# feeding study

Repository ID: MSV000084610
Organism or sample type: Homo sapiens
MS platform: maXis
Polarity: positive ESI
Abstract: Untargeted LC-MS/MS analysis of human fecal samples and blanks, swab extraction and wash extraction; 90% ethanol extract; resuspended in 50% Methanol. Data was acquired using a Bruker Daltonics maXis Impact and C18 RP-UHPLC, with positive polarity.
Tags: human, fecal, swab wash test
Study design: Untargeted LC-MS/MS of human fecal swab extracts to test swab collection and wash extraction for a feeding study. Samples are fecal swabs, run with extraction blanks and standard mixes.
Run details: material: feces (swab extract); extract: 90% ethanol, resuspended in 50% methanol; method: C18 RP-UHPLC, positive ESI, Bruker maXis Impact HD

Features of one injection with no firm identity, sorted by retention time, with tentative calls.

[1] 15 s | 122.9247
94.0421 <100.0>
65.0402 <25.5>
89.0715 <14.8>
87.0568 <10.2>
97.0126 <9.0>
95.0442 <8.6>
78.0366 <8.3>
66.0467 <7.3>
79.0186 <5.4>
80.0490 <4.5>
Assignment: No confident formula. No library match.

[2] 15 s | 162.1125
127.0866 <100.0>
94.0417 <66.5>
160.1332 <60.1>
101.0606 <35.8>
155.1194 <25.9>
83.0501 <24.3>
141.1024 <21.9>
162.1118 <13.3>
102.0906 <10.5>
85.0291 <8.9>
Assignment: Ion formula probably C7H16NO3+. Some main peaks are unassigned, so the spectrum may be mixed.

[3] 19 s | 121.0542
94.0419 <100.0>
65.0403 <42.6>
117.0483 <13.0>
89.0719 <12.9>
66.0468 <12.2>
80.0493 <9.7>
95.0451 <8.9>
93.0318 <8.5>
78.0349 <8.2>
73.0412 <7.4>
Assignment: Fragments with one fitting formula: 65.0403 C5H5+. No confident formula. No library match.

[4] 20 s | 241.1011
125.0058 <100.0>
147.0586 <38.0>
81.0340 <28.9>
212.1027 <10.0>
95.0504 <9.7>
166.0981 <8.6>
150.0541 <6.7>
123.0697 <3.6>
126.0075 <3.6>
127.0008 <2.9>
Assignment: Ranked ion formulas (unconfirmed): C11H17N2O2S+ (score 0.59, explains 79%). Top candidate: [M+H]+ of C11H16N2O2S. If C11H17N2O2S+: fragments: 150.0541 C8H8NO2+, 147.0586 C5H11N2OS+, 125.0058 C6H5OS+, 95.0504 C6H7O+, 81.0340 C5H5O+. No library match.

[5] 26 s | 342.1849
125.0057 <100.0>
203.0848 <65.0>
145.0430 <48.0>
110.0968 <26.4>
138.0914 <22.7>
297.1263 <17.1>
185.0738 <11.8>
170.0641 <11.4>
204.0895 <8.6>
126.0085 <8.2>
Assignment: Ion formula probably C16H28N3O3S+.
Peak formulas, by exact mass: m/z 297.1263 C14H21N2O3S+ (loss of C2H7N); m/z 203.0848 C8H15N2O2S+; m/z 185.0738 C8H13N2OS+; m/z 170.0641 C8H12NOS+; m/z 145.0430 C5H9N2OS+; m/z 138.0914 C8H12NO+; m/z 125.0057 C6H5OS+; m/z 110.0968 C7H12N+

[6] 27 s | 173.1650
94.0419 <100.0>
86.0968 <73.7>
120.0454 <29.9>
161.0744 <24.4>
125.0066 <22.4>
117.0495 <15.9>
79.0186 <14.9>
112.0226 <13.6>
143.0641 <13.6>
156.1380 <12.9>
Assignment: Likely formula C9H20N2O ([M+H]+, ion C9H21N2O+).

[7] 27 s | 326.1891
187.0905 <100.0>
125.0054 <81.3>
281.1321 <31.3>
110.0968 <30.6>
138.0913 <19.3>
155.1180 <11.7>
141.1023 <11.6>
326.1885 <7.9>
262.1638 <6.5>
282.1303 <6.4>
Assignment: Likely formula C16H27N3O2S ([M+H]+, ion C16H28N3O2S+).
Peak formulas, by exact mass: m/z 326.1885 C16H28N3O2S+ (precursor); m/z 282.1303 C13H20N3O2S+ (loss of C3H8); m/z 281.1321 C14H21N2O2S+ (loss of C2H7N); m/z 187.0905 C8H15N2OS+; m/z 155.1180 C8H15N2O+; m/z 141.1023 C7H13N2O+; m/z 138.0913 C8H12NO+; m/z 125.0054 C6H5OS+; m/z 110.0968 C7H12N+

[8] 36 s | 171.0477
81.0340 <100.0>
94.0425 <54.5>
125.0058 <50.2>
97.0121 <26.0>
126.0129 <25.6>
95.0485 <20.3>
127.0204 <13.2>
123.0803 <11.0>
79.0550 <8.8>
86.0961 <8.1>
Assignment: Likely formula C8H10O2S ([M+H]+, ion C8H11O2S+).
Peak formulas, by exact mass: m/z 127.0204 C6H7OS+ (loss of C2H4O); m/z 125.0058 C6H5OS+ (loss of C2H6O); m/z 97.0121 C5H5S+ (loss of C3H6O2); m/z 81.0340 C5H5O+ (loss of C3H6OS); m/z 79.0550 C6H7+ (loss of C2H4O2S)

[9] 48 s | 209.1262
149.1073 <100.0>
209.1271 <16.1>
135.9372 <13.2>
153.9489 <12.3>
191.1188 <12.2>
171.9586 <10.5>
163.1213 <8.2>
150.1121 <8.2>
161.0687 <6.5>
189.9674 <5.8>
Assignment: Composition C11H17N2O2+; not identified further. A better scan would help confirm this.
Peak formulas, by exact mass: m/z 209.1271 C11H17N2O2+ (precursor); m/z 191.1188 C11H15N2O+ (loss of H2O); m/z 149.1073 C9H13N2+ (loss of C2H4O2)

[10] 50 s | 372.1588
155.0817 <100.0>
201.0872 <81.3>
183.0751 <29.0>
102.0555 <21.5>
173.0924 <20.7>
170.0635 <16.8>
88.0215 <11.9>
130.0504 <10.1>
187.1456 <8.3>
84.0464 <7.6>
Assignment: Fragments with one fitting formula: 102.0555 C4H8NO2+, 84.0464 C4H6NO+. Ranked ion formulas (unconfirmed): C16H26N3O5S+ (score 0.13, explains 97%). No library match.

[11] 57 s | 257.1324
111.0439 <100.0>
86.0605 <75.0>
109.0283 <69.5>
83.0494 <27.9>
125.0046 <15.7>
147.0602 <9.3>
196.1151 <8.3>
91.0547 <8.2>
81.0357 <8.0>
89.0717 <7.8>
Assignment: Fragments with one fitting formula: 89.0717 C3H9N2O+, 86.0605 C4H8NO+. Ranked ion formulas (unconfirmed): C12H21N2O2S+ (score 0.42, explains 87%). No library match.

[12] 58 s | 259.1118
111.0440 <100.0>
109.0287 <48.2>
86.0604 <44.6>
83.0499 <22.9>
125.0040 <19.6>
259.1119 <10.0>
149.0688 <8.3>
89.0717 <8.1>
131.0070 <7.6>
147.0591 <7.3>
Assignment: Ion formula probably C11H19N2O3S+.
Peak formulas, by exact mass: m/z 259.1119 C11H19N2O3S+ (precursor); m/z 147.0591 C5H11N2OS+; m/z 111.0440 C6H7O2+; m/z 109.0287 C6H5O2+; m/z 89.0717 C3H9N2O+; m/z 86.0604 C4H8NO+; m/z 83.0499 C5H7O+

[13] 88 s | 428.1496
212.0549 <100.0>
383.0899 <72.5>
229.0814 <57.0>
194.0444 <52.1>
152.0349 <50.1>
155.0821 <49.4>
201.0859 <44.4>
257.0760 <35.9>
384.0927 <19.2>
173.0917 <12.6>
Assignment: Mass differences fit C2H7N to 383.0899. Ranked ion formulas (unconfirmed): C18H26N3O7S+ (score 0.11, explains 95%). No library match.

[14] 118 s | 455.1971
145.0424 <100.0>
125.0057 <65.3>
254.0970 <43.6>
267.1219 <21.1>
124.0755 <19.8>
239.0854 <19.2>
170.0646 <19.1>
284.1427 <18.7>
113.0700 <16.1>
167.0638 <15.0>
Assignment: Ion formula probably C20H31N4O6S+.
Peak formulas, by exact mass: m/z 254.0970 C11H16N3O2S+; m/z 167.0638 C8H11N2S+; m/z 145.0424 C5H9N2OS+; m/z 125.0057 C6H5OS+; m/z 124.0755 C7H10NO+; m/z 113.0700 C5H9N2O+

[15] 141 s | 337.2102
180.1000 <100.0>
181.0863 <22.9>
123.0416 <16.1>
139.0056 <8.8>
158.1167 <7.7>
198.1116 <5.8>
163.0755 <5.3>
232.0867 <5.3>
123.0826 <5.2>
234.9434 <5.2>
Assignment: Ion formula probably C16H30N2NaO4+. This ion alone may not settle the call.
Peak formulas, by exact mass: m/z 180.1000 C8H15NNaO2+; m/z 163.0755 C10H11O2+; m/z 158.1167 C8H16NO2+

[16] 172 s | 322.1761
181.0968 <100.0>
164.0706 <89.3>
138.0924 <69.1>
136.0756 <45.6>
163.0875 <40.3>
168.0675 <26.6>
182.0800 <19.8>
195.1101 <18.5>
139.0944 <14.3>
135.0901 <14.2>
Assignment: Ion formula probably C16H24N3O4+.
Peak formulas, by exact mass: m/z 182.0800 C9H12NO3+; m/z 181.0968 C9H13N2O2+; m/z 168.0675 C8H10NO3+; m/z 164.0706 C9H10NO2+; m/z 163.0875 C9H11N2O+; m/z 138.0924 C8H12NO+; m/z 136.0756 C8H10NO+

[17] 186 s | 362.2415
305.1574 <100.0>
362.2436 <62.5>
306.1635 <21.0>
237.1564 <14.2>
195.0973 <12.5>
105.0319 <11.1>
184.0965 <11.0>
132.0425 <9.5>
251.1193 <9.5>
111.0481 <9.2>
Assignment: Ion formula probably C18H33N3NaO3+. This ion alone may not settle the call.

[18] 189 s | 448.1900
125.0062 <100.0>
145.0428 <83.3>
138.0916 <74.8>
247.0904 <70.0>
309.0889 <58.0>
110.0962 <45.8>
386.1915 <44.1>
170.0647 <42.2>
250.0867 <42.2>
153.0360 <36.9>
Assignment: Ion formula probably C22H30N3O5S+.
Peak formulas, by exact mass: m/z 386.1915 C21H28N3O2S+ (loss of CH2O3); m/z 309.0889 C14H17N2O4S+; m/z 247.0904 C13H15N2OS+; m/z 170.0647 C8H12NOS+; m/z 145.0428 C5H9N2OS+; m/z 138.0916 C8H12NO+; m/z 125.0062 C6H5OS+; m/z 110.0962 C7H12N+

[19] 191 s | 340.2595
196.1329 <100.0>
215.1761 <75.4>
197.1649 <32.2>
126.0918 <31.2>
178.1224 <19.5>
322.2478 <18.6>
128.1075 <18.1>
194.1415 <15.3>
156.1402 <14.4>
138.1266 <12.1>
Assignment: Likely formula C18H33N3O3 ([M+H]+, ion C18H34N3O3+).
Peak formulas, by exact mass: m/z 322.2478 C18H32N3O2+ (loss of H2O); m/z 215.1761 C11H23N2O2+; m/z 197.1649 C11H21N2O+; m/z 196.1329 C11H18NO2+; m/z 178.1224 C11H16NO+; m/z 156.1402 C9H18NO+; m/z 138.1266 C9H16N+; m/z 128.1075 C7H14NO+; m/z 126.0918 C7H12NO+

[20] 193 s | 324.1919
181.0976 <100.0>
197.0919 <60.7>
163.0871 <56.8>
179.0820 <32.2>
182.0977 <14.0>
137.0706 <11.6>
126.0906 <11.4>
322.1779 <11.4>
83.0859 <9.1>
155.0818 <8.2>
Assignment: Fragments with one fitting formula: 83.0859 C6H11+. Ranked ion formulas (unconfirmed): C16H26N3O4+ (score 0.38, explains 91%). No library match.

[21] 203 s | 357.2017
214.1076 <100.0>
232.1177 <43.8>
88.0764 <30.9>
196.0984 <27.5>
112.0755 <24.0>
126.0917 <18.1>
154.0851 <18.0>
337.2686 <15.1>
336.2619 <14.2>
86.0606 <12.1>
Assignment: Fragments with one fitting formula: 88.0764 C4H10NO+, 86.0606 C4H8NO+. Ranked ion formulas (unconfirmed): C17H29N2O6+ (score 0.14, explains 87%). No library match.

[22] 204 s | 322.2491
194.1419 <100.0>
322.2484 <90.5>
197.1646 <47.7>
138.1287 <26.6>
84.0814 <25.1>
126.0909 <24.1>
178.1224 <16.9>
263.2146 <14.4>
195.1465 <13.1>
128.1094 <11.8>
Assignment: Ion formula probably C18H32N3O2+. This ion alone may not settle the call.
Peak formulas, by exact mass: m/z 322.2484 C18H32N3O2+ (precursor); m/z 263.2146 C16H27N2O+ (loss of C2H5NO); m/z 197.1646 C11H21N2O+; m/z 178.1224 C11H16NO+; m/z 138.1287 C9H16N+; m/z 126.0909 C7H12NO+; m/z 84.0814 C5H10N+

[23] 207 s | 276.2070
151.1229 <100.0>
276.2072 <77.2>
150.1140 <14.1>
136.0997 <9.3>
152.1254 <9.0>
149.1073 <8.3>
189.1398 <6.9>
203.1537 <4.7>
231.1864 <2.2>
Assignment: Ion formula probably C16H26N3O+.
Peak formulas, by exact mass: m/z 276.2072 C16H26N3O+ (precursor); m/z 203.1537 C13H19N2+ (loss of C3H7NO); m/z 189.1398 C12H17N2+ (loss of C4H9NO); m/z 151.1229 C9H15N2+; m/z 149.1073 C9H13N2+

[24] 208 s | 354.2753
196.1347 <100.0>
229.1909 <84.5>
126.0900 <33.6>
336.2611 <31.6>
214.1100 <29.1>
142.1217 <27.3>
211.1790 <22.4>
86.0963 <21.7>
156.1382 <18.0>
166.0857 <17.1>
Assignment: Ranked ion formulas (unconfirmed): C19H36N3O3+ (score 0.69, explains 81%). Top candidate: [M+H]+ of C19H35N3O3. If C19H36N3O3+: main product ions: 229.1909 C12H25N2O2+, 211.1790 C12H23N2O+, 196.1347 C11H18NO2+, 166.0857 C9H12NO2+, 156.1382 C9H18NO+, 142.1217 C8H16NO+, 126.0900 C7H12NO+, 86.0963 C5H12N+. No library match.

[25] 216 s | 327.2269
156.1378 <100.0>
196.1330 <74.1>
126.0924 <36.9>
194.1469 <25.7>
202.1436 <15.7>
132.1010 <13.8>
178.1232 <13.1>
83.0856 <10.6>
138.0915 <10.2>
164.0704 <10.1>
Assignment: Ion formula probably C17H31N2O4+.
Peak formulas, by exact mass: m/z 202.1436 C10H20NO3+; m/z 196.1330 C11H18NO2+; m/z 178.1232 C11H16NO+; m/z 164.0704 C9H10NO2+; m/z 156.1378 C9H18NO+; m/z 138.0915 C8H12NO+; m/z 132.1010 C6H14NO2+; m/z 126.0924 C7H12NO+; m/z 83.0856 C6H11+

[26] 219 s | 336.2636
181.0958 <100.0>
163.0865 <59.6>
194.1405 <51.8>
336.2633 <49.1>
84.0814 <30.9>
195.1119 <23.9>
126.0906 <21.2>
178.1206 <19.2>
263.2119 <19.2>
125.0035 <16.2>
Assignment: Fragments with one fitting formula: 84.0814 C5H10N+. Often a marker: 84.0814 (lysine or pipecolate immonium); isomers are possible. Ranked ion formulas (unconfirmed): C19H34N3O2+ (score 0.29, explains 83%). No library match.

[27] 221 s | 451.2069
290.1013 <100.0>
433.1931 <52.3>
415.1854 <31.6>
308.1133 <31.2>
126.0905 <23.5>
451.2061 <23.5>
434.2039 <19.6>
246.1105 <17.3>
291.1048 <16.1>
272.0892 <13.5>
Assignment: Mass differences fit 2 H2O to 415.1854. No confident formula. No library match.

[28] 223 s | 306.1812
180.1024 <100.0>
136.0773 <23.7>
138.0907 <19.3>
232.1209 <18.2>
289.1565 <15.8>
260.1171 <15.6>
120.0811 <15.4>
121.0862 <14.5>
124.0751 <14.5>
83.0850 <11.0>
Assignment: Mass differences fit NH3 to 289.1565. Ranked ion formulas (unconfirmed): C16H24N3O3+ (score 0.89, explains 86%). If C16H24N3O3+: fragments: 289.1565 C16H21N2O3+, 180.1024 C10H14NO2+, 138.0907 C8H12NO+, 136.0773 C8H10NO+, 124.0751 C7H10NO+, 121.0862 C5H13O3+, 120.0811 C8H10N+, 83.0850 C6H11+. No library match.

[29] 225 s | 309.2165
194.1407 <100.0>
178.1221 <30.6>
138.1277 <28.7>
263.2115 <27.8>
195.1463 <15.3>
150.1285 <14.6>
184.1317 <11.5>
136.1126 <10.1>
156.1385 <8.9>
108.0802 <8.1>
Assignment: Ion formula probably C17H29N2O3+. A better scan would help confirm this.
Peak formulas, by exact mass: m/z 263.2115 C16H27N2O+ (loss of CH2O2); m/z 184.1317 C10H18NO2+; m/z 178.1221 C11H16NO+; m/z 156.1385 C9H18NO+; m/z 150.1285 C10H16N+; m/z 138.1277 C9H16N+; m/z 136.1126 C9H14N+; m/z 108.0802 C7H10N+

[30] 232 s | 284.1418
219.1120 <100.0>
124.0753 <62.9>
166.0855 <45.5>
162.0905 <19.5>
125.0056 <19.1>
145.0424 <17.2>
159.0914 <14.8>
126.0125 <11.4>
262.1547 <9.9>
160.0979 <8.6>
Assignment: Ranked ion formulas (unconfirmed): C13H22N3O2S+ (score 0.13, explains 85%). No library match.

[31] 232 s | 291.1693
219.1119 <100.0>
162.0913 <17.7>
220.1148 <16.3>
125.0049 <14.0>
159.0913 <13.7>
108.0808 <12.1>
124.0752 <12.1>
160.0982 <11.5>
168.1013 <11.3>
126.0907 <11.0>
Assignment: Ranked ion formulas (unconfirmed): C16H23N2O3+ (score 0.28, explains 78%). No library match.

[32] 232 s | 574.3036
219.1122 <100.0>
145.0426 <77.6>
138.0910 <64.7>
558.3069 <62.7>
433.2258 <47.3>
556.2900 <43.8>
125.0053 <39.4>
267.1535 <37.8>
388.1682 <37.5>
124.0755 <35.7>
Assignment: Likely formula C29H43N5O5S ([M+H]+, ion C29H44N5O5S+).
Peak formulas, by exact mass: m/z 267.1535 C14H23N2OS+; m/z 219.1122 C12H15N2O2+; m/z 145.0426 C5H9N2OS+; m/z 138.0910 C8H12NO+; m/z 125.0053 C6H5OS+; m/z 124.0755 C7H10NO+

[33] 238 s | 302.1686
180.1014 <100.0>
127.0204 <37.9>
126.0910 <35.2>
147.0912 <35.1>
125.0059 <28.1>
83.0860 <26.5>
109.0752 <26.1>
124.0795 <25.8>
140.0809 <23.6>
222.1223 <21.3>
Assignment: Fragments with one fitting formula: 83.0860 C6H11+. No confident formula. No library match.

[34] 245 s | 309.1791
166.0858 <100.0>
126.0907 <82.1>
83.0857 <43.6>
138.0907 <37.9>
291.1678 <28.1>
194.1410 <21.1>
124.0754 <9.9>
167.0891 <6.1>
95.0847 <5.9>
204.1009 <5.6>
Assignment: Ion formula probably C16H25N2O4+. This spectrum alone may not be enough to confirm it.
Peak formulas, by exact mass: m/z 204.1009 C12H14NO2+; m/z 194.1410 C8H20NO4+; m/z 166.0858 C9H12NO2+; m/z 138.0907 C8H12NO+; m/z 126.0907 C7H12NO+; m/z 124.0754 C7H10NO+; m/z 95.0847 C7H11+; m/z 83.0857 C6H11+
